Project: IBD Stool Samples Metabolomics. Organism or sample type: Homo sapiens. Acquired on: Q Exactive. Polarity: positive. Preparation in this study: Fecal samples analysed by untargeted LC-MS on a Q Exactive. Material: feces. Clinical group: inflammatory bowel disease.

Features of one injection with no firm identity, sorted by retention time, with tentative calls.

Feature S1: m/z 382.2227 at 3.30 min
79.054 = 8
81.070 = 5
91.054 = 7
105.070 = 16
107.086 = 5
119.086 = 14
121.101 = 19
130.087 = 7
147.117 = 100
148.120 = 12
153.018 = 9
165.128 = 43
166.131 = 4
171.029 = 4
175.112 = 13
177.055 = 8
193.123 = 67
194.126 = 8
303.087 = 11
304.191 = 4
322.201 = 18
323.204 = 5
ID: C20H32NO6+; most likely C20H31NO6 as [M+H]+. No structure assigned.
Assigned peaks: 79.054 C6H7+; 81.070 C6H9+; 91.054 C7H7+; 105.070 C8H9+; 107.086 C8H11+; 119.086 C9H11+; 121.101 C9H13+; 130.087 C6H12NO2+; 147.117 C11H15+; 153.018 C7H5O4+; 165.128 C11H17O+; 175.112 C12H15O+; 177.055 C10H9O3+; 193.123 C12H17O2+; 322.201 C18H28NO4+ loss of C2H4O2

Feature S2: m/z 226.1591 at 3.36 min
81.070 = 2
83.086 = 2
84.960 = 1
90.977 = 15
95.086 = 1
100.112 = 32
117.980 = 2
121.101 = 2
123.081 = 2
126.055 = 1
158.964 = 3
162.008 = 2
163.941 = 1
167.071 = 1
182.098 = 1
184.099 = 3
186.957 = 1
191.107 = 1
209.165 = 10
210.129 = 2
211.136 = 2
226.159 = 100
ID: Tentative composition C16H20N+.
Assigned peaks: 81.070 C6H9+; 83.086 C6H11+; 95.086 C7H11+; 100.112 C6H14N+; 121.101 C9H13+; 210.129 C15H16N+ loss of CH4; 226.159 C16H20N+ precursor

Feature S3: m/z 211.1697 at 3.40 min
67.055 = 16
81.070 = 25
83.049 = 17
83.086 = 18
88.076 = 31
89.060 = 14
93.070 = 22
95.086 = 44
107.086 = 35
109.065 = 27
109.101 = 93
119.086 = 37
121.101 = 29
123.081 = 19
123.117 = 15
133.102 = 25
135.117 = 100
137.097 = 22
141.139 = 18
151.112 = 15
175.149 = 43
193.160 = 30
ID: Neutral losses: H2O to 193.160, 2 H2O to 175.149. By mass alone: 151.112 C10H15O+, 141.139 C8H17N2+, 137.097 C9H13O+, 135.117 C10H15+, 123.117 C9H15+, 123.081 C8H11O+, 121.101 C9H13+, 109.101 C8H13+, 109.065 C7H9O+, 107.086 C8H11+, 95.086 C7H11+, 93.070 C7H9+, 89.060 C4H9O2+, 83.086 C6H11+, 83.049 C5H7O+, 81.070 C6H9+, 67.055 C5H7+. No confident formula. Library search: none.

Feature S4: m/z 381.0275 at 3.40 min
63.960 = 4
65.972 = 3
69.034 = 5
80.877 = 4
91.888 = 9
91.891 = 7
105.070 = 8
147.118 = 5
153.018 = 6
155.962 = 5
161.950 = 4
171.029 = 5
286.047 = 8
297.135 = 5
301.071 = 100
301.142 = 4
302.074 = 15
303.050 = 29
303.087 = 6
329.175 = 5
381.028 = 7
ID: Neutral losses: SO3 to 301.071. Tentative formulas, best first: C16H13O9S+ (score 0.73, explains 48%). The first would be C16H12O9S as [M+H]+. Assuming C16H13O9S+: assigned ions: 303.050 C15H11O7+, 301.071 C16H13O6+, 171.029 C7H7O5+, 153.018 C7H5O4+, 105.070 C8H9+, 69.034 C4H5O+. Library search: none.

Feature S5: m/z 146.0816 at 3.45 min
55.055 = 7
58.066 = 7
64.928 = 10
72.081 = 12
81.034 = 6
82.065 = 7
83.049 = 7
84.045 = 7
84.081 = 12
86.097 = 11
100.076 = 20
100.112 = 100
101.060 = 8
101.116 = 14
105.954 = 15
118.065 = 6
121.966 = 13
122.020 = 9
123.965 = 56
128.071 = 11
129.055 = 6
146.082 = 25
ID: Tentative composition C6H12NO3+. Much of the strong signal is not assigned to this ion.

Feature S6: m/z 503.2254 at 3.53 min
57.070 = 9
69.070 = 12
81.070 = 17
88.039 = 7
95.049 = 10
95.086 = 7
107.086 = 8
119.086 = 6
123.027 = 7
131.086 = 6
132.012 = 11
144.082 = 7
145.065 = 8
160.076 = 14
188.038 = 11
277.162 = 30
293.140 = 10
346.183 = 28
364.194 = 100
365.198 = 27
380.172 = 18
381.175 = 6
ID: By mass alone: 131.086 C10H11+, 119.086 C9H11+, 107.086 C8H11+, 95.086 C7H11+, 95.049 C6H7O+, 88.039 C3H6NO2+, 81.070 C6H9+, 69.070 C5H9+, 57.070 C4H9+. No confident formula. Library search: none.

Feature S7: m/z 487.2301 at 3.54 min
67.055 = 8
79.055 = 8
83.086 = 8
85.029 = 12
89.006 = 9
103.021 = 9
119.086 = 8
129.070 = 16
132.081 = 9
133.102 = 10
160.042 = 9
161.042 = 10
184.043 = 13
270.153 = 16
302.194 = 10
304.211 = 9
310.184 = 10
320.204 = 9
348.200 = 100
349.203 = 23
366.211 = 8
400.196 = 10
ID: Tentative composition C23H39N2O5S2+.
Assigned peaks: 67.055 C5H7+; 79.055 C6H7+; 83.086 C6H11+; 85.029 C4H5O2+; 89.006 C3H5OS+; 103.021 C4H7OS+; 119.086 C9H11+; 129.070 C10H9+; 132.081 C9H10N+; 133.102 C10H13+; 160.042 C6H10NO2S+; 161.042 C10H9S+; 184.043 C8H10NO2S+; 270.153 C14H24NO2S+; 302.194 C19H28NS+; 304.211 C19H30NS+; 310.184 C17H28NO2S+; 320.204 C19H30NOS+; 348.200 C20H30NO2S+; 366.211 C20H32NO3S+

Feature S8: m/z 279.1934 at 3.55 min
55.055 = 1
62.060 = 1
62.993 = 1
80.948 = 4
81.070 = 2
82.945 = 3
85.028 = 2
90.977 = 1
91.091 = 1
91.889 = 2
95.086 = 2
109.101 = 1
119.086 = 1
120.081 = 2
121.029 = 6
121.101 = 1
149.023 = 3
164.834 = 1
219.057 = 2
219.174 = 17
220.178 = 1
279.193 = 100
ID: By mass alone: 109.101 C8H13+, 95.086 C7H11+, 85.028 C4H5O2+, 81.070 C6H9+, 62.060 C2H8NO+, 55.055 C4H7+. No confident formula. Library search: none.

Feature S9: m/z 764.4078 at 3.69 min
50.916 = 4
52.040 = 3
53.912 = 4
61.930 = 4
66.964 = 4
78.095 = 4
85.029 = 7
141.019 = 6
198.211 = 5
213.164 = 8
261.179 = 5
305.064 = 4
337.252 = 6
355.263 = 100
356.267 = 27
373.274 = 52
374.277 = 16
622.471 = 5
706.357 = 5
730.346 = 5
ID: By mass alone: 141.019 C6H5O4+, 85.029 C4H5O2+. No confident formula. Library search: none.

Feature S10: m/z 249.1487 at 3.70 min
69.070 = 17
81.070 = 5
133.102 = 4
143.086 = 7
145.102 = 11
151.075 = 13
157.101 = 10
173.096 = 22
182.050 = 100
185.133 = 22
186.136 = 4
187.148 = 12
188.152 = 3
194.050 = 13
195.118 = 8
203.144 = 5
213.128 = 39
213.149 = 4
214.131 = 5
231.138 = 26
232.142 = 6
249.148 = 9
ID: C15H21O3+; most likely C15H20O3 as [M+H]+. No structure assigned.
Assigned peaks: 69.070 C5H9+; 81.070 C6H9+; 143.086 C11H11+; 145.102 C11H13+; 151.075 C9H11O2+ loss of C6H10O; 157.101 C12H13+ loss of C3H8O3; 173.096 C12H13O+ loss of C3H8O2; 185.133 C14H17+ loss of CH2O2 + H2O; 187.148 C14H19+ loss of CH2O3; 195.118 C15H15+ loss of 3 H2O; 203.144 C14H19O+ loss of CH2O2; 213.128 C15H17O+ loss of 2 H2O; 231.138 C15H19O2+ loss of H2O; 249.148 C15H21O3+ precursor

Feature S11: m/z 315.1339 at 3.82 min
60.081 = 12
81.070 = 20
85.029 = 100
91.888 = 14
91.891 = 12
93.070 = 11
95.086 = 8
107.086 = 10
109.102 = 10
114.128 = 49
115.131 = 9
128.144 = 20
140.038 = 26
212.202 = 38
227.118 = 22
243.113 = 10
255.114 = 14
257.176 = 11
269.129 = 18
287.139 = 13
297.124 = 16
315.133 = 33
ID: C17H19N2O4+; most likely C17H18N2O4 as [M+H]+. No structure assigned. This scan alone may not settle the call.
Chance of each structure for C17H18N2O4 [M+H]+: C=CC1=C(C)C(=O)NC1=Cc1[nH]c(C=O)c(CCC(=O)O)c1C, p=15%; C=CC1=C(C)C(=Cc2[nH]c(C=O)c(CCC(=O)O)c2C)NC1=O, p=7%; none of these, p=78%
Assigned peaks: 60.081 C3H10N+; 81.070 C6H9+; 85.029 C4H5O2+; 93.070 C7H9+; 95.086 C7H11+; 107.086 C8H11+; 109.102 C8H13+; 227.118 C14H15N2O+ loss of C3H4O3; 243.113 C14H15N2O2+ loss of C3H4O2; 255.114 C15H15N2O2+ loss of C2H4O2; 269.129 C16H17N2O2+ loss of CH2O2; 287.139 C16H19N2O3+ loss of CO; 297.124 C17H17N2O3+ loss of H2O; 315.133 C17H19N2O4+ precursor

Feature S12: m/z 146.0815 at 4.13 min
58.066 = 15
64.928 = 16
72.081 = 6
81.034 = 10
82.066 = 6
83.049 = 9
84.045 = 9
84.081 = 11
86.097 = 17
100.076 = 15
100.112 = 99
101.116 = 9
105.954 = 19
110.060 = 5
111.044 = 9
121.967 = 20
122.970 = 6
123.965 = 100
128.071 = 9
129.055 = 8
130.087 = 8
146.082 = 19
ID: Tentative composition C6H12NO3+. Much of the strong signal is not assigned to this ion.

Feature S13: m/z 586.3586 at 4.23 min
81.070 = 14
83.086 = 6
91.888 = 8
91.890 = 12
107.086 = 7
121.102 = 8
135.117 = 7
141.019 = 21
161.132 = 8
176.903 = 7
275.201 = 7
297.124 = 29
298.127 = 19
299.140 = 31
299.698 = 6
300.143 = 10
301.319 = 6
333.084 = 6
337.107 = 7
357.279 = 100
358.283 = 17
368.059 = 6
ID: Tentatively CC(CCC(=O)O)C1CCC2C3C(O)CC4CC(OC5OC(C(=O)O)C(O)C(O)C5O)CCC4(C)C3CCC12C or a related isomer (C30H48O10, [M+NH4]+).
Assigned peaks: 81.070 C6H9+; 83.086 C6H11+; 107.086 C8H11+; 121.102 C9H13+; 135.117 C10H15+; 141.019 C6H5O4+; 161.132 C12H17+; 275.201 C18H27O2+; 357.279 C24H37O2+

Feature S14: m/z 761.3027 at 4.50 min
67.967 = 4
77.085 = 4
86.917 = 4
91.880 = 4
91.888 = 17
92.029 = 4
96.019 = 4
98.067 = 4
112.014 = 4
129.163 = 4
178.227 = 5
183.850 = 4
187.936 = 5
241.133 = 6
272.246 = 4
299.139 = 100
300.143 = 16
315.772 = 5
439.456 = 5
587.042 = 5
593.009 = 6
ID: C39H45N4O12+; most likely C39H44N4O12 as [M+H]+. No structure assigned. Class: Tetrapyrroles and derivatives.
Chance of each structure for C39H44N4O12 [M+H]+: Bilirubin glucuronide, C=CC1=C(C)C(=Cc2[nH]c(Cc3[nH]c(C=C4NC(=O)C(C)=C4C=C)c(C)c3CCC(=O)O)c(CCC(=O)OC3OC(C(=O)O)C(O)C(O)C3O)c2C)NC1=O, p=28%; mono(glucosyluronic acid)bilirubin, C=CC1=C(C)C(=Cc2[nH]c(Cc3[nH]c(C=C4NC(=O)C(C)=C4C=C)c(C)c3CCC(=O)OC3OC(C(=O)O)C(O)C(O)C3O)c(CCC(=O)O)c2C)NC1=O, p=15%; C=CC1=C(C)C(=Cc2[nH]c(Cc3[nH]c(C=C4NC(=O)C(C)=C4C=C)c(C)c3CCC(=O)O)c(CCC(=O)OC3C(O)OC(C(=O)O)C(O)C3O)c2C)NC1=O, p=8%; C=CC1=C(C)C(=Cc2[nH]c(Cc3[nH]c(C=C4NC(=O)C(C)=C4C=C)c(C)c3CCC(=O)OC3C(O)C(O)OC(C(=O)O)C3O)c(CCC(=O)O)c2C)NC1=O, p=4%; none of these, p=45%
Assigned peaks: 96.019 C3H2N3O+; 112.014 C3H2N3O2+; 241.133 C15H17N2O+; 299.139 C17H19N2O3+

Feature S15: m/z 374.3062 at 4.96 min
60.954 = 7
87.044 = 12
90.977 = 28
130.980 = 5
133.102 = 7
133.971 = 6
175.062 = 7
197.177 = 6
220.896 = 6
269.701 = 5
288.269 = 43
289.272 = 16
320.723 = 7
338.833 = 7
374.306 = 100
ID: Tentative composition C24H40NO2+.

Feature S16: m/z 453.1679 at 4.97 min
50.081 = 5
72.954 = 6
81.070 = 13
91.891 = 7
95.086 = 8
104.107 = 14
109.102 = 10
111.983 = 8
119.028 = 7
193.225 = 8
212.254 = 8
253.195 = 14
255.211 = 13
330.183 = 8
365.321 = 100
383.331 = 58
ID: By mass alone: 109.102 C8H13+, 104.107 C5H14NO+, 95.086 C7H11+, 81.070 C6H9+. No confident formula. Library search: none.

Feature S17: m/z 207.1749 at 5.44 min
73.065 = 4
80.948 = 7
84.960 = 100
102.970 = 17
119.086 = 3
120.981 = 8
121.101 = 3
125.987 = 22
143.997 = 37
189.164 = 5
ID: Tentative composition C14H23O+. This scan alone may not settle the call. Much of the strong signal is not assigned to this ion.

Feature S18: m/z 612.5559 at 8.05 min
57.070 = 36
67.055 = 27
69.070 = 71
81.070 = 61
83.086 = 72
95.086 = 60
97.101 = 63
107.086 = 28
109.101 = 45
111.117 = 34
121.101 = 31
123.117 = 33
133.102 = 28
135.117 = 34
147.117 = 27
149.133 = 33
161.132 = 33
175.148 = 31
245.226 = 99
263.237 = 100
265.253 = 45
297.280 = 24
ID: Tentative composition C37H74NO5+.
Assigned peaks: 57.070 C4H9+; 67.055 C5H7+; 69.070 C5H9+; 81.070 C6H9+; 83.086 C6H11+; 95.086 C7H11+; 97.101 C7H13+; 107.086 C8H11+; 109.101 C8H13+; 111.117 C8H15+; 121.101 C9H13+; 123.117 C9H15+; 133.102 C10H13+; 135.117 C10H15+; 147.117 C11H15+; 149.133 C11H17+; 161.132 C12H17+; 175.148 C13H19+; 245.226 C18H29+; 263.237 C18H31O+; 265.253 C18H33O+; 297.280 C19H37O2+
